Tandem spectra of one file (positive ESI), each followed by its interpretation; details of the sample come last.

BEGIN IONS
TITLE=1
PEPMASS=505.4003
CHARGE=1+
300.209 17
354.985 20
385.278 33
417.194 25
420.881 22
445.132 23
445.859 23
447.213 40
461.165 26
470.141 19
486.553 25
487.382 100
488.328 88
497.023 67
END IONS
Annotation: Best ion formula, uncertain: C30H53N2O4+. A better scan would help confirm this. Some main peaks are unassigned, so the spectrum may be mixed. Eluted at 15.9 min.

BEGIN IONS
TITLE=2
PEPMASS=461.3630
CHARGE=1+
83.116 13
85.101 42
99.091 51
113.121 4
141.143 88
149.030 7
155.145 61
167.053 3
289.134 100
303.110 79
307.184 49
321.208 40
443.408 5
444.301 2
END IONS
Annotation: Composition C29H49O4+; not identified further. A better scan would help confirm this. Some main peaks are unassigned, so the spectrum may be mixed. Eluted at 15.9 min.

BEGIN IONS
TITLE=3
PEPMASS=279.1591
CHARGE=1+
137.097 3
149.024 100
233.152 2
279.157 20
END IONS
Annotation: [M+H]+ of C16H22O4; a weak lead is Dibutyl phthalate, CCCCOC(=O)c1ccccc1C(=O)OCCCC or something close to it. Class: Benzene and substituted derivatives. Confidence 0.52. Eluted at 16.0 min.
Peak assignments: 279.157 C16H23O4+ precursor | 149.024 C8H5O3+
Structure candidates for C16H22O4 [M+H]+, most likely first: Dibutyl phthalate, CCCCOC(=O)c1ccccc1C(=O)OCCCC 0.36 | Octyl hydrogen phthalate, CCCCCCCCOC(=O)c1ccccc1C(=O)O 0.05 | Diisobutyl phthalate, CC(C)COC(=O)c1ccccc1C(=O)OCC(C)C 0.03 | other 0.56

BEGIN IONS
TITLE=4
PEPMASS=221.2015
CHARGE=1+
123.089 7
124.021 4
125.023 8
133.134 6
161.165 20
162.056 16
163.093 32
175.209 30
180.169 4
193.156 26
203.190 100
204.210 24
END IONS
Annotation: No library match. Formula: undetermined. Eluted at 16.0 min.

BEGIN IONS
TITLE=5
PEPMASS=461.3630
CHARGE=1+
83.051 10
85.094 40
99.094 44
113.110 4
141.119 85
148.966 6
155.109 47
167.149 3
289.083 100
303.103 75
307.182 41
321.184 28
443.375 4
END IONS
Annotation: Composition C29H49O4+; not identified further. A better scan would help confirm this. Some main peaks are unassigned, so the spectrum may be mixed. Eluted at 16.1 min.

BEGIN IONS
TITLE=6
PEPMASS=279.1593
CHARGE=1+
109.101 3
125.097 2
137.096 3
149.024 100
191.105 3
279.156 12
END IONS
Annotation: [M+H]+ of C16H22O4; a weak lead is Dibutyl phthalate, CCCCOC(=O)c1ccccc1C(=O)OCCCC or something close to it. Class: Benzene and substituted derivatives. Confidence 0.52. Eluted at 16.1 min.
Peak assignments: 279.156 C16H23O4+ precursor | 149.024 C8H5O3+
Structure candidates for C16H22O4 [M+H]+, most likely first: Dibutyl phthalate, CCCCOC(=O)c1ccccc1C(=O)OCCCC 0.52 | Diisobutyl phthalate, CC(C)COC(=O)c1ccccc1C(=O)OCC(C)C 0.07 | MEHP, CCCCC(CC)COC(=O)c1ccccc1C(=O)O 0.05 | other 0.36

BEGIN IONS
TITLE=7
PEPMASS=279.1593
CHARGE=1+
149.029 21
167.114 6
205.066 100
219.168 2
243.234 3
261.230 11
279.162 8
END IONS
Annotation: Composition C16H23O4+; not identified further. A better scan would help confirm this. Some main peaks are unassigned, so the spectrum may be mixed. Eluted at 16.1 min.

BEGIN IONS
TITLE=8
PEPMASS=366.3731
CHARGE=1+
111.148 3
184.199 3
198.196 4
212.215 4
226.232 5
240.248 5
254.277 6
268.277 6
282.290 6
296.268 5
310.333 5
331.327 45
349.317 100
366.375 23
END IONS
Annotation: Best ion formula, uncertain: C24H48NO+. A better scan would help confirm this. Some main peaks are unassigned, so the spectrum may be mixed. Eluted at 16.2 min.

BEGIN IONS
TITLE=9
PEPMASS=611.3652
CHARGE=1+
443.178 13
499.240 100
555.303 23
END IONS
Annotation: Best ion formula, uncertain: C40H52O3P+. Class: Benzene and substituted derivatives. Confidence 0.66. Eluted at 16.4 min.
Peak assignments: 555.303 C36H44O3P+ (C4H8 lost) | 499.240 C32H36O3P+ | 443.178 C28H28O3P+
Structure candidates for C40H51O3P [M+H]+, most likely first: CC(C)(C)c1ccc(OP(Oc2ccc(-c3ccccc3)cc2)Oc2ccc(C(C)(C)C)cc2C(C)(C)C)c(C(C)(C)C)c1 (in silico) 0.10 | other 0.90

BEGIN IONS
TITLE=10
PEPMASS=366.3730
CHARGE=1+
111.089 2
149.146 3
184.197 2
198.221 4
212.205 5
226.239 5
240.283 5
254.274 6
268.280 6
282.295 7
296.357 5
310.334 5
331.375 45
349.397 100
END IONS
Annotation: Composition C24H48NO+; not identified further. A better scan would help confirm this. Some main peaks are unassigned, so the spectrum may be mixed. Eluted at 16.4 min.

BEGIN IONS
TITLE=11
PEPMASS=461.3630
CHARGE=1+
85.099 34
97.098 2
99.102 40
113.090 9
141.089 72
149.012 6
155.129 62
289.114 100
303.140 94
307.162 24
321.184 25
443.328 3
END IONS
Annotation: Best ion formula, uncertain: C29H49O4+. A better scan would help confirm this. Some main peaks are unassigned, so the spectrum may be mixed. Eluted at 16.4 min.

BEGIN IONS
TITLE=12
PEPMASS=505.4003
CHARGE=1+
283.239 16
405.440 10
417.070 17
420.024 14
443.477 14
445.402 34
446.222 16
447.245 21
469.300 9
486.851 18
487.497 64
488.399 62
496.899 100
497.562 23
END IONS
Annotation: Best ion formula, uncertain: C30H53N2O4+. A better scan would help confirm this. Eluted at 16.5 min.

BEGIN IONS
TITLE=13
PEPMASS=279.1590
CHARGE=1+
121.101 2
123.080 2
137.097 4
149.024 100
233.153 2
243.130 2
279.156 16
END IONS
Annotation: [M+H]+ of C16H22O4; a weak lead is Dibutyl phthalate, CCCCOC(=O)c1ccccc1C(=O)OCCCC or something close to it. Confidence 0.51. Eluted at 16.5 min.
Peak assignments: 279.156 C16H23O4+ precursor | 149.024 C8H5O3+
Structure candidates for C16H22O4 [M+H]+, most likely first: Dibutyl phthalate, CCCCOC(=O)c1ccccc1C(=O)OCCCC 0.51 | Diisobutyl phthalate, CC(C)COC(=O)c1ccccc1C(=O)OCC(C)C 0.07 | MEHP, CCCCC(CC)COC(=O)c1ccccc1C(=O)O 0.05 | other 0.37

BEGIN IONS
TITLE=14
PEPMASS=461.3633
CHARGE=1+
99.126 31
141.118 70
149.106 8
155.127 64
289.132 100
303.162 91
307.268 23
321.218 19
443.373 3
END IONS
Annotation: Best ion formula, uncertain: C29H49O4+. A better scan would help confirm this. Some main peaks are unassigned, so the spectrum may be mixed. Eluted at 16.6 min.

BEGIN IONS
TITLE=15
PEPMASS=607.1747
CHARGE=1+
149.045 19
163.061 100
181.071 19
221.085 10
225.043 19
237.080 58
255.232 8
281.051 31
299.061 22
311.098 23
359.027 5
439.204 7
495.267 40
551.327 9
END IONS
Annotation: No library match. Formula: undetermined. Small ions: 163.061 C6H11O5+, 149.045 C5H9O5+. Commonly read as 163.061 (hexose oxonium), though other structures fit. Eluted at 16.6 min.

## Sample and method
Mass spectrometer: LTQ Velos ETD
Preparation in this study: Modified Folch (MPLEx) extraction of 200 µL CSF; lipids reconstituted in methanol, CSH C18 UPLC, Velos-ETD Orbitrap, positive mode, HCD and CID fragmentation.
Method: lipidomics LC-MS/MS positive mode
Run type: pooled QC
Dataset: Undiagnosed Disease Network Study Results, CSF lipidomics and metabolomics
